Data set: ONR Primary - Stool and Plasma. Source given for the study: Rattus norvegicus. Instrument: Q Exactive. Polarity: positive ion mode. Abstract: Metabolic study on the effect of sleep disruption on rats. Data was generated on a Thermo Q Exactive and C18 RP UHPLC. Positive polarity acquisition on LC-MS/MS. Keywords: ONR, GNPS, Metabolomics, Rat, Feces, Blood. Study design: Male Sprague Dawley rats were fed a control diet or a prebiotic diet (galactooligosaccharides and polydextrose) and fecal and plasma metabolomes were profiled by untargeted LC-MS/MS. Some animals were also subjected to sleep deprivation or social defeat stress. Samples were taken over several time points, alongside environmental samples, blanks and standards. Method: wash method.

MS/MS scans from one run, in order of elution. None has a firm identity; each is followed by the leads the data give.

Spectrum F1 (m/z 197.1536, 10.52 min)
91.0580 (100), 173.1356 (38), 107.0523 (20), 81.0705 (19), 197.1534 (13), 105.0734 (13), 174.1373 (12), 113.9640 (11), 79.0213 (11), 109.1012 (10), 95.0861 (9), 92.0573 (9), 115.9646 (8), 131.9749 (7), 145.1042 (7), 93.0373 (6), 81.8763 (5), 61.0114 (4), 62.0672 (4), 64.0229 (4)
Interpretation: Fragment formulas: 109.1012 C8H13+, 95.0861 C7H11+, 81.0705 C6H9+. Ion formula probably C12H21O2+. Much of the strong signal is not assigned to this ion.

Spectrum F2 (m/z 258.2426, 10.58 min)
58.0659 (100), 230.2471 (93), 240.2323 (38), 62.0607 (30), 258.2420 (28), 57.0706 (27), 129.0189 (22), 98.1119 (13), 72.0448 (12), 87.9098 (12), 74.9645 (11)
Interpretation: Losses from the precursor: H2O to 240.2323, CO to 230.2471. Main product ions: 240.2323 C15H30NO+, 62.0607 C2H8NO+, 58.0659 C3H8N+, 57.0706 C4H9+. C15H32NO2+; most likely C15H31NO2 as [M+H]+. No structure assigned. Confidence 0.86.
Chance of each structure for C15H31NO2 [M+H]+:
- 0.20 CCCCCCCCCCCCN(C=O)CCO (in silico)
- 0.80 other

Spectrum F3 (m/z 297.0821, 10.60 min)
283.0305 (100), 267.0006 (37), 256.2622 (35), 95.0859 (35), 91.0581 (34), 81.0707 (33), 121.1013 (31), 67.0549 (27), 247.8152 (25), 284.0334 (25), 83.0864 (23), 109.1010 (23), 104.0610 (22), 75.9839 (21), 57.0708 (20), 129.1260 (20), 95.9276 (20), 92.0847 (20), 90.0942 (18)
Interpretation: Reads as metal adduct ion. This scan alone may not settle the call. Confidence 0.75.

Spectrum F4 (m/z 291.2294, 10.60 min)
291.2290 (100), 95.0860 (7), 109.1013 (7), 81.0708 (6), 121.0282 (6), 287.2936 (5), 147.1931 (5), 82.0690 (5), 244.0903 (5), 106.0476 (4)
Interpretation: Fragment formulas: 109.1013 C8H13+, 95.0860 C7H11+, 81.0708 C6H9+. A weak lead: FA 17:1, C17H32O2, [M+Na]+.

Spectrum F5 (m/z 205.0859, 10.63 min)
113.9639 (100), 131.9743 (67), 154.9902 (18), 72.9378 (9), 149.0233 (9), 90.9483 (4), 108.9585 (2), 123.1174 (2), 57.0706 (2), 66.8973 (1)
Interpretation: Composition C12H13O3+; not identified further. This scan alone may not settle the call. Much of the strong signal is not assigned to this ion.

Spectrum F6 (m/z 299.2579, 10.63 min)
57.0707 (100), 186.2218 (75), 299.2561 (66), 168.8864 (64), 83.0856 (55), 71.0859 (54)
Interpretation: Assigned ions: 83.0856 C6H11+, 57.0707 C4H9+. C18H35O3+; most likely C18H34O3 as [M+H]+. No structure assigned. Confidence 0.71.

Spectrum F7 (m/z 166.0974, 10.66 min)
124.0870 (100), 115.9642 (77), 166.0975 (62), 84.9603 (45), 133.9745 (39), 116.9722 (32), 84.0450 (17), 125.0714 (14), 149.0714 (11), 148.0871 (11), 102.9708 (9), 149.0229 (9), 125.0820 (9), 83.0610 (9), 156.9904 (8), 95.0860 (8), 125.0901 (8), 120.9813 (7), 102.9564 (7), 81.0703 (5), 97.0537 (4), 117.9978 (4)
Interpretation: Losses from the precursor: NH3 to 149.0714, H2O to 148.0871, C2H2O to 124.0870. Composition C8H12N3O+; not identified further. This scan alone may not settle the call.

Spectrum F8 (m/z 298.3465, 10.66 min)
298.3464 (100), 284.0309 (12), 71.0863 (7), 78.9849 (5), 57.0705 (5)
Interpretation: Main product ions: 71.0863 C5H11+, 57.0705 C4H9+. Composition C20H44N+; not identified further.

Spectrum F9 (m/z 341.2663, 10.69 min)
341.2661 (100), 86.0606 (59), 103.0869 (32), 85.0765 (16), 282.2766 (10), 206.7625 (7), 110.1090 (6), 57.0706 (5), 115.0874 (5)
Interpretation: Fragments with one fitting formula: 103.0869 C4H11N2O+, 86.0606 C4H8NO+, 85.0765 C4H9N2+. Candidate ion formulas, none certain: C16H33N6O2+ (81% of fragment height).

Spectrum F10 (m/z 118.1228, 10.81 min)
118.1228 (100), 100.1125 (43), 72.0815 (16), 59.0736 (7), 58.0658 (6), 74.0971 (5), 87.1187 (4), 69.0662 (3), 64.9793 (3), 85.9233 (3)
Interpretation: Losses from the precursor: H2O to 100.1125, C2H6O to 72.0815. Fragments: 100.1125 C6H14N+, 74.0971 C4H12N+, 72.0815 C4H10N+, 58.0658 C3H8N+. Likely N,N-Diethylethanolamine, CCN(CC)CCO (C6H15NO, [M+H]+). Class: Organonitrogen compounds. Confidence 0.87.
Chance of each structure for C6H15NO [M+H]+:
- 0.87 N,N-Diethylethanolamine, CCN(CC)CCO
- 0.13 other

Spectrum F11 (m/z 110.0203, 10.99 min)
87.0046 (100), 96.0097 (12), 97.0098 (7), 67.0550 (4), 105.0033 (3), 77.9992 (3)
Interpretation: Probably not a sample metabolite as such: magnesium adduct ion, MgC2H4N3O+. Confidence 0.92.

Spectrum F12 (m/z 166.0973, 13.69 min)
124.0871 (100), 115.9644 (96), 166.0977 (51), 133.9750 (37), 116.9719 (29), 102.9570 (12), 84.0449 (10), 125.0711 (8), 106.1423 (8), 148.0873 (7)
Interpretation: Losses from the precursor: C2H2O to 124.0871. Composition C8H12N3O+; not identified further. This scan alone may not settle the call. Much of the strong signal is not assigned to this ion.

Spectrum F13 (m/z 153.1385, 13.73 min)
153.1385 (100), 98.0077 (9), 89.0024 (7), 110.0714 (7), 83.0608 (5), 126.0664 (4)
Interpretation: Composition C9H17N2+; not identified further. This scan alone may not settle the call.

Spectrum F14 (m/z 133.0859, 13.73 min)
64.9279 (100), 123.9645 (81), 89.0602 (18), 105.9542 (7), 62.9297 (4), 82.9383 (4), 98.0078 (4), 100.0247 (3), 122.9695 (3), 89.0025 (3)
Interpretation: C6H13O3+; most likely C6H12O3 as [M+H]+. No structure assigned. Much of the strong signal is not assigned to this ion.

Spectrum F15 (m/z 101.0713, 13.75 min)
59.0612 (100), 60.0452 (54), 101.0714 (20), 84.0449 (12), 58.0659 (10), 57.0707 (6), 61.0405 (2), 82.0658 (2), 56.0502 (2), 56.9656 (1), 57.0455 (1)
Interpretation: Losses from the precursor: NH3 to 84.0449, C2H2O to 59.0612, HNCO to 58.0659. Peaks explained: 84.0449 C4H6NO+, 60.0452 C2H6NO+, 59.0612 C2H7N2+. Ion formula probably C4H9N2O+. Confidence 0.88.

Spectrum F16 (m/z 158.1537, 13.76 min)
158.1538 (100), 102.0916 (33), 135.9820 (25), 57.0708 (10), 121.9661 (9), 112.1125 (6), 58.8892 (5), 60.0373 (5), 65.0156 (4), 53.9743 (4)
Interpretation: Losses from the precursor: C2H6O to 112.1125, C4H8 to 102.0916. Main product ions: 112.1125 C7H14N+, 102.0916 C5H12NO+, 57.0708 C4H9+. C9H20NO+; most likely C9H19NO as [M+H]+. No structure assigned.
